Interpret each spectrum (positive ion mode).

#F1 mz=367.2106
vs above 70% of base peak	251.1257 [C12H20NaO4+], 367.2101 [C18H32NaO6+ (precursor)]
m 10-30%	293.1365 [C14H22NaO5+ loss of C4H10O], 309.1677 [C15H26NaO5+ loss of C3H6O], 349.1998 [C18H30NaO5+ loss of H2O]
w below 10%	99.0442 [C5H7O2+], 167.0681 [C7H12NaO3+], 233.1154 [C12H18NaO3+], 265.1416 [C13H22NaO4+], 291.1572 [C15H24NaO4+ loss of C3H8O2]
Annotation: C18H32NaO6+; most likely C18H32O6 as [M+Na]+. No structure assigned. It comes off at 3.4 min.

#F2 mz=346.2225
vs above 70% of base peak	107.0856 [C8H11+], 125.0963 [C8H13O+], 274.1711
s 30-70%	95.0857 [C7H11+], 97.1015 [C7H13+], 143.1073 [C8H15O2+], 314.1097
m 10-30%	85.0650 [C5H9O+], 93.0699 [C7H9+], 97.0648 [C6H9O+], 105.0702 [C8H9+], 109.0649 [C7H9O+], 125.0600 [C7H9O2+], 127.1119 [C8H15O+], 129.0544 [C6H9O3+], 135.0807 [C9H11O+], 135.1172 [C10H15+], 155.1068 [C9H15O2+], 191.0703, 192.0735, 273.1673, 286.1153
Annotation: C17H32NO6+; most likely C17H28O6 as [M+NH4]+. No structure assigned. It comes off at 3.4 min.

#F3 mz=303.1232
vs above 70% of base peak	215.1279
s 30-70%	99.0442 [C5H7O2+], 137.0598 [C8H9O2+], 197.1173, 303.1207 [C17H19O5+ (precursor)]
m 10-30%	81.0701 [C6H9+], 83.0858 [C6H11+], 93.0700 [C7H9+], 95.0858 [C7H11+], 97.1013 [C7H13+], 107.0856 [C8H11+], 109.0650 [C7H9O+], 109.1015 [C8H13+], 119.0856 [C9H11+], 125.0962 [C8H13O+], 133.1010 [C10H13+], 135.0804 [C9H11O+], 151.0758 [C9H11O2+], 157.1017 [C12H13+], 163.1119 [C11H15O+], 259.1539, 285.1854
Annotation: Composition C17H19O5+; not identified further. A better scan would help confirm this. It comes off at 3.5 min.

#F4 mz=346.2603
vs above 70% of base peak	107.0857 [C8H11+], 125.0963 [C8H13O+]
s 30-70%	95.0857 [C7H11+], 97.1013 [C7H13+], 143.1069 [C8H15O2+], 274.1711
m 10-30%	79.0545 [C6H7+], 81.0702 [C6H9+], 83.0495 [C5H7O+], 85.0652 [C5H9O+], 93.0701 [C7H9+], 95.0493 [C6H7O+], 99.0441 [C5H7O2+], 105.0698 [C8H9+], 109.0649 [C7H9O+], 123.0806 [C8H11O+], 125.0601 [C7H9O2+], 127.0754 [C7H11O2+], 151.0757 [C9H11O2+], 153.0910 [C9H13O2+], 273.1676, 314.1105
Annotation: Ion formula probably C18H36NO5+. A better scan would help confirm this. It comes off at 3.4 min.

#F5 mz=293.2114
vs above 70% of base peak	125.0963 [C8H13O+]
s 30-70%	81.0701 [C6H9+], 93.0701 [C7H9+], 95.0857 [C7H11+], 99.0442 [C5H7O2+], 105.0701 [C8H9+], 107.0858 [C8H11+], 109.0650 [C7H9O+], 119.0858 [C9H11+], 121.1014 [C9H13+], 123.0806 [C8H11O+], 127.1119 [C8H15O+], 133.1014 [C10H13+], 147.1169 [C11H15+], 149.0963 [C10H13O+], 165.1277 [C11H17O+], 189.1277 [C13H17O+], 275.2009 [C18H27O2+ loss of H2O]
m 10-30%	135.0805 [C9H11O+], 145.1014 [C11H13+], 171.1169, 293.2108 [C18H29O3+ (precursor)]
Annotation: Tentatively the lipid FA 18:4;O (C18H28O3, [M+H]+). It comes off at 3.5 min.

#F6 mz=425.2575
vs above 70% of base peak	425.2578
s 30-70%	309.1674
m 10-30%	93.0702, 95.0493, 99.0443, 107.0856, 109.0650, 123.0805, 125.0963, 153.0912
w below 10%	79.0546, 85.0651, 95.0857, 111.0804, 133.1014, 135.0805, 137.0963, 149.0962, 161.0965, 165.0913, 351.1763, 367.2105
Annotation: Fragments with one fitting formula: 149.0962 C10H13O+, 137.0963 C9H13O+, 135.0805 C9H11O+, 133.1014 C10H13+, 125.0963 C8H13O+, 123.0805 C8H11O+, 111.0804 C7H11O+, 109.0650 C7H9O+, 107.0856 C8H11+, 99.0443 C5H7O2+, 95.0857 C7H11+, 95.0493 C6H7O+, 93.0702 C7H9+, 85.0651 C5H9O+, 79.0546 C6H7+. It comes off at 3.5 min.

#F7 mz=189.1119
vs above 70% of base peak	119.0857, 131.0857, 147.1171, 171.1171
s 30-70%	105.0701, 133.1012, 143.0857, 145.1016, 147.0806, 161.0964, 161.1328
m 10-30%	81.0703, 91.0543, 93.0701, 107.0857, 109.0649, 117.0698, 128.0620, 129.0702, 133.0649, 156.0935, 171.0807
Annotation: C9H17O4+; most likely C9H16O4 as [M+H]+. No structure assigned. It comes off at 3.5 min.

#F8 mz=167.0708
vs above 70% of base peak	167.0706 [C9H11O3+ (precursor)]
m 10-30%	84.9599, 107.0857
w below 10%	78.0467 [C6H6+•], 79.0546 [C6H7+ loss of C3H4O3], 81.0701 [C6H9+ loss of C3H2O3], 85.0651 [C5H9O+ loss of C4H2O2], 91.0543 [C7H7+ loss of C2H4O3], 93.0700 [C7H9+ loss of C2H2O3], 95.0857 [C7H11+ loss of C2O3], 102.9705, 109.0650 [C7H9O+ loss of C2H2O2], 121.0650 [C8H9O+ loss of CH2O2], 121.1013, 123.0442 [C7H7O2+ loss of C2H4O], 123.0805 [C8H11O+ loss of CO2], 124.0521 [C7H8O2+•], 125.0963, 131.0858, 143.9969, 149.0964, 152.0471 [C8H8O3+•]
Annotation: C9H11O3+; most likely C9H10O3 as [M+H]+. No structure assigned. It comes off at 3.4 min.

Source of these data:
Organism listed for the study: Homo sapiens
Mass spectrometer: Q Exactive
Preparation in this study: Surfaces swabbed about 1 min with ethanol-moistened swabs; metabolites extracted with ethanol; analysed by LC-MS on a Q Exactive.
Extract: ethanol
Setting: house
Material: surface swab
Project: Homechem LCMS data
